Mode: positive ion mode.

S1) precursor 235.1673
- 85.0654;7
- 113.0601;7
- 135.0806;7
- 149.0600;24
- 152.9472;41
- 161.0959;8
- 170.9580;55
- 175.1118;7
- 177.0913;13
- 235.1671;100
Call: Composition C13H24NaO2+; not identified further. This ion alone may not settle the call. Some main peaks are unassigned, so the spectrum may be mixed. tR 7.6 min.

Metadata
Organism or sample type: Mus musculus
Acquired on: Q Exactive
Study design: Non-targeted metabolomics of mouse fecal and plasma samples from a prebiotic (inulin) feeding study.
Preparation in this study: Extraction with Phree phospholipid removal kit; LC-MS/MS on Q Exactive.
Treatment: inulin prebiotic
Extract: Phree phospholipid removal kit
Dataset: Plasma and Fecal Samples
MassIVE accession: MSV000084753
